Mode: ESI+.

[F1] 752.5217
595.473 1.000
93.070 0.209 <C7H9+>
81.070 0.187 <C6H9+>
95.086 0.147 <C7H11+>
335.258 0.109 <C21H35O3+>
107.086 0.106 <C8H11+>
79.055 0.098 <C6H7+>
121.101 0.095
109.101 0.083 <C8H13+>
169.026 0.079 <C4H10O5P+>
133.101 0.073 <C10H13+>
261.221 0.070 <C18H29O+>
91.054 0.046 <C7H7+>
113.000 0.041 <CH6O4P+>
591.455 0.041 <C36H64O4P+>
Result: [M+NH4]+ of C42H71O8P; a weak lead is CCC=CCC=CCC=CCC=CCCCCC(=O)OC(COC(=O)CCCCCCCC=CCC=CCCCCCC)COP(=O)(O)OCC or something close to it. Elutes at 453 s.

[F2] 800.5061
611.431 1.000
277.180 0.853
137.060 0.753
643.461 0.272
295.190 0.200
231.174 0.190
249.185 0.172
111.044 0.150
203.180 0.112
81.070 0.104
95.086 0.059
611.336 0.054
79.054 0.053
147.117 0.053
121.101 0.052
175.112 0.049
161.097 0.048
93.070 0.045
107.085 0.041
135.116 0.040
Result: Low-mass fragments fit 147.117 C11H15+, 111.044 C6H7O2+, 95.086 C7H11+, 81.070 C6H9+, 79.054 C6H7+. No formula scored well. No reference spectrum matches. Elutes at 386 s.

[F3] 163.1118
163.112 1.000 <C11H15O+ precursor>
145.101 0.526 <C11H13+ (loss of H2O)>
135.081 0.504 <C9H11O+ (loss of C2H4)>
105.034 0.288 <C7H5O+ (loss of C4H10)>
107.086 0.207 <C8H11+ (loss of C3H4O)>
123.079 0.161
93.070 0.140 <C7H9+ (loss of C4H6O)>
82.057 0.137
Result: Ion C11H15O+, likely [M+H]+ of C11H14O; structure open. Elutes at 296 s.

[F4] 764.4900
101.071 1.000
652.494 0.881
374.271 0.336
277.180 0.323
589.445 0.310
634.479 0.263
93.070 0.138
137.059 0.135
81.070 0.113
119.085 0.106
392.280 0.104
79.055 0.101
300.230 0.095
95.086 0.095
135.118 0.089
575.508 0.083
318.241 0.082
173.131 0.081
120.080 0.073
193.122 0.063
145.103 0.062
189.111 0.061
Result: Low-mass fragments fit 135.118 C10H15+, 119.085 C9H11+, 101.071 C4H9N2O+, 95.086 C7H11+, 93.070 C7H9+, 81.070 C6H9+, 79.055 C6H7+. No formula scored well. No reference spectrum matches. Elutes at 459 s.

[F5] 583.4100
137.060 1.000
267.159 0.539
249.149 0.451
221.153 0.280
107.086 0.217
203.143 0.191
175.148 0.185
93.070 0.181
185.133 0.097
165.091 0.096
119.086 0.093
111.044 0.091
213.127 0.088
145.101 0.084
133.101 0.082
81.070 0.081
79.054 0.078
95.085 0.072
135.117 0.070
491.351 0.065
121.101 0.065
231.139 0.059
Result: Low-mass fragments fit 145.101 C11H13+, 135.117 C10H15+, 133.101 C10H13+, 119.086 C9H11+, 111.044 C6H7O2+, 107.086 C8H11+, 95.085 C7H11+, 93.070 C7H9+, 81.070 C6H9+, 79.054 C6H7+. Tentative formulas, best first: C35H55N2O5+ (93% of fragment height). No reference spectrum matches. Elutes at 347 s.

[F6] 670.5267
119.086 1.000 <C9H11+>
313.274 0.318 <C19H37O3+>
277.180 0.316 <C17H25O3+>
137.060 0.303 <C8H9O2+>
589.448 0.216 <C36H61O6+ (loss of C2H11NO2)>
351.216 0.090 <C20H31O5+>
295.189 0.089 <C17H27O4+>
231.175 0.071 <C16H23O+>
81.070 0.058 <C6H9+>
93.070 0.057 <C7H9+>
265.709 0.057
95.086 0.056 <C7H11+>
249.183 0.054
315.313 0.051
109.101 0.051 <C8H13+>
194.164 0.046
91.055 0.045 <C7H7+>
Result: Ion C38H72NO8+, likely [M+NH4]+ of C38H68O8; structure open. This scan alone may not settle the call. Elutes at 374 s.

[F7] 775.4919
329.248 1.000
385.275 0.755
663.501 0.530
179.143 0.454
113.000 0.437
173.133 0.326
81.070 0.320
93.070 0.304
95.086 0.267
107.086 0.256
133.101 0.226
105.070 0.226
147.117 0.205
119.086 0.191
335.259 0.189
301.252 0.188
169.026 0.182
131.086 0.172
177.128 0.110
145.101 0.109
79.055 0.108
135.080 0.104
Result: Low-mass fragments fit 173.133 C13H17+, 147.117 C11H15+, 145.101 C11H13+, 133.101 C10H13+, 131.086 C10H11+, 119.086 C9H11+, 107.086 C8H11+, 105.070 C8H9+, 95.086 C7H11+, 93.070 C7H9+, 81.070 C6H9+, 79.055 C6H7+. No formula scored well. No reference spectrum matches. Elutes at 444 s.

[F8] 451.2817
339.290 1.000 <C21H39O3+>
169.026 0.508 <C4H10O5P+>
113.000 0.282 <CH6O4P+>
95.086 0.124 <C7H11+>
121.101 0.098
83.086 0.098 <C6H11+>
81.070 0.096 <C6H9+>
97.101 0.075 <C7H13+>
109.101 0.070 <C8H13+>
135.117 0.066 <C10H15+>
107.086 0.051 <C8H11+>
93.070 0.044 <C7H9+>
Result: [M+H]+ of C22H43O7P; a weak lead is CCCCCCCCC=CCCCCCCCC(=O)OCC(O)COP(=O)(O)OC or something close to it. Class: Glycerophospholipids. Elutes at 321 s.
Possible structures for C22H43O7P [M+H]+ (probability): CCCCCCCCC=CCCCCCCCC(=O)OCC(O)COP(=O)(O)OC: 0.63; CCCCCCCCC=CCCCCCCCC(=O)OC(CO)COP(=O)(O)OC: 0.08; something else: 0.29

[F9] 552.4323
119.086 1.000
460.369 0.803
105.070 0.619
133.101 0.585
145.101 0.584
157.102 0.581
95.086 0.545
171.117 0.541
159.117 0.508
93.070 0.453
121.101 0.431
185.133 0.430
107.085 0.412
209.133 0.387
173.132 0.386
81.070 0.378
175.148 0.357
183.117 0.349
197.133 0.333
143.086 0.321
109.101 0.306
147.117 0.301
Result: Low-mass fragments fit 173.132 C13H17+, 171.117 C13H15+, 159.117 C12H15+, 157.102 C12H13+, 147.117 C11H15+, 145.101 C11H13+, 143.086 C11H11+, 133.101 C10H13+, 119.086 C9H11+, 109.101 C8H13+, 107.085 C8H11+, 105.070 C8H9+, 95.086 C7H11+, 93.070 C7H9+, 81.070 C6H9+. Tentative formulas, best first: C38H54N3+ (100% of fragment height). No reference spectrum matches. Elutes at 425 s.

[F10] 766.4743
407.332 1.000 <C29H43O+>
425.342 0.586 <C29H45O2+>
161.133 0.521 <C12H17+>
175.148 0.338 <C13H19+>
173.132 0.283 <C13H17+>
85.029 0.254 <C4H5O2+>
203.143 0.205 <C14H19O+>
105.070 0.148 <C8H9+>
95.086 0.096 <C7H11+>
145.050 0.093 <C6H9O4+>
147.117 0.089 <C11H15+>
163.112 0.086 <C11H15O+>
119.086 0.085 <C9H11+>
215.181 0.082 <C16H23+>
189.164 0.074 <C14H21+>
185.133 0.066 <C14H17+>
109.101 0.064 <C8H13+>
81.070 0.060 <C6H9+>
149.132 0.057 <C11H17+>
145.102 0.056
133.101 0.055 <C10H13+>
127.039 0.054 <C6H7O3+>
Result: Ion C41H68NO12+, likely [M+NH4]+ of C41H64O12; structure open. Elutes at 297 s.

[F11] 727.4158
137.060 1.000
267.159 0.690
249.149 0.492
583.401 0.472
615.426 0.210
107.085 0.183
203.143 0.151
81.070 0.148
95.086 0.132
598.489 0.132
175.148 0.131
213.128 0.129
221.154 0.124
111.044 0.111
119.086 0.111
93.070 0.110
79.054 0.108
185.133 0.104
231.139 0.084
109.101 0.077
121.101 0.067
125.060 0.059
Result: Low-mass fragments fit 125.060 C7H9O2+, 119.086 C9H11+, 111.044 C6H7O2+, 109.101 C8H13+, 107.085 C8H11+, 95.086 C7H11+, 93.070 C7H9+, 81.070 C6H9+, 79.054 C6H7+. No formula scored well. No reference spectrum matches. Elutes at 348 s.

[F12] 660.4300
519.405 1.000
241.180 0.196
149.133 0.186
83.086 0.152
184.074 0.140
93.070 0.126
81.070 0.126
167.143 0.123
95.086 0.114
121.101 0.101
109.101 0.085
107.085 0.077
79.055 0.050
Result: Low-mass fragments fit 167.143 C11H19O+, 149.133 C11H17+, 109.101 C8H13+, 107.085 C8H11+, 95.086 C7H11+, 93.070 C7H9+, 83.086 C6H11+, 81.070 C6H9+, 79.055 C6H7+. Tentative formulas, best first: C34H62NO11+ (100% of fragment height). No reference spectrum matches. Elutes at 317 s.

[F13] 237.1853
237.185 1.000 <C15H25O2+ precursor>
153.091 0.833 <C9H13O2+ (loss of C6H12)>
111.044 0.331 <C6H7O2+>
85.101 0.178 <C6H13+>
195.138 0.119 <C12H19O2+ (loss of C3H6)>
172.977 0.068
160.069 0.066
178.098 0.055
91.055 0.041 <C7H7+ benzyl/tropylium>
121.101 0.036
Result: Likely CCCCCCc1c(O)cc(CCC)cc1O (C15H24O2, [M+H]+). Class: Benzene and substituted derivatives. Elutes at 304 s.
Possible structures for C15H24O2 [M+H]+ (probability): CCCCCCc1c(O)cc(CCC)cc1O: 0.90; something else: 0.10

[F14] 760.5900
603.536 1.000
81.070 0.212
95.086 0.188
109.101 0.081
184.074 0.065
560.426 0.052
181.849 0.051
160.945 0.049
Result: Low-mass fragments fit 109.101 C8H13+, 95.086 C7H11+, 81.070 C6H9+. No formula scored well. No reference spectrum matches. Elutes at 352 s.

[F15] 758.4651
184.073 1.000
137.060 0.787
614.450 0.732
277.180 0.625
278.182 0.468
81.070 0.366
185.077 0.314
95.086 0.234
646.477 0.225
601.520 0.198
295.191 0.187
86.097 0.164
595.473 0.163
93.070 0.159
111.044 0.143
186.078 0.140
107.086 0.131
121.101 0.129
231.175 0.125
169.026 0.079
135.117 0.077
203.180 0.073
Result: Low-mass fragments fit 135.117 C10H15+, 111.044 C6H7O2+, 107.086 C8H11+, 95.086 C7H11+, 93.070 C7H9+, 86.097 C5H12N+, 81.070 C6H9+. No formula scored well. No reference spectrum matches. Elutes at 420 s.

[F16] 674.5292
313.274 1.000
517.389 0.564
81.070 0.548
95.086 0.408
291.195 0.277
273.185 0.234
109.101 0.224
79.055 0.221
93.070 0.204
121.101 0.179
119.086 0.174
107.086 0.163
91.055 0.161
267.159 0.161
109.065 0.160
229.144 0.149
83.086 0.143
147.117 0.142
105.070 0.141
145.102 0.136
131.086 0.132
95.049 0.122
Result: Low-mass fragments fit 147.117 C11H15+, 145.102 C11H13+, 131.086 C10H11+, 119.086 C9H11+, 109.101 C8H13+, 109.065 C7H9O+, 107.086 C8H11+, 105.070 C8H9+, 95.086 C7H11+, 95.049 C6H7O+, 93.070 C7H9+, 91.055 C7H7+, 83.086 C6H11+, 81.070 C6H9+, 79.055 C6H7+. Commonly read as 91.055 (benzyl or tropylium), though other structures fit. No formula scored well. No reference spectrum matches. Elutes at 344 s.

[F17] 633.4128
521.421 1.000 <C32H57O5+>
81.070 0.395 <C6H9+>
241.180 0.259 <C14H25O3+>
149.133 0.240 <C11H17+>
169.026 0.209 <C4H10O5P+>
95.086 0.192 <C7H11+>
83.086 0.120 <C6H11+>
93.070 0.108 <C7H9+>
107.086 0.102 <C8H11+>
79.055 0.079 <C6H7+>
167.143 0.074 <C11H19O+>
263.238 0.069 <C18H31O+>
109.102 0.065 <C8H13+>
302.724 0.062
499.732 0.060
446.934 0.060
148.964 0.055 <C3H2O5P+>
Result: Tentatively the lipid PA 30:2;O (C33H61O9P, [M+H]+). Elutes at 358 s.

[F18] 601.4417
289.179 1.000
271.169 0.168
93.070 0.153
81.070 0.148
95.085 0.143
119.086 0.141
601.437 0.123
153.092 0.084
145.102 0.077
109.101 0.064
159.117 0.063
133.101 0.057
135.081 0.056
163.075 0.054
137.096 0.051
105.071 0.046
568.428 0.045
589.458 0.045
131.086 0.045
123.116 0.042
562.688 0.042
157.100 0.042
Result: Low-mass fragments fit 159.117 C12H15+, 153.092 C9H13O2+, 145.102 C11H13+, 137.096 C9H13O+, 135.081 C9H11O+, 133.101 C10H13+, 119.086 C9H11+, 109.101 C8H13+, 95.085 C7H11+, 93.070 C7H9+, 81.070 C6H9+. No formula scored well. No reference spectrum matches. Elutes at 364 s.

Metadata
Sample origin: Cucumis melo
Acquired on: Q Exactive
Preparation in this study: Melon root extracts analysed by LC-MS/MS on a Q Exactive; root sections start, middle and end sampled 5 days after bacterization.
Treatment: uninoculated control
Material: root, start section
Time: 5 days
Title: bacterized roots
Accession: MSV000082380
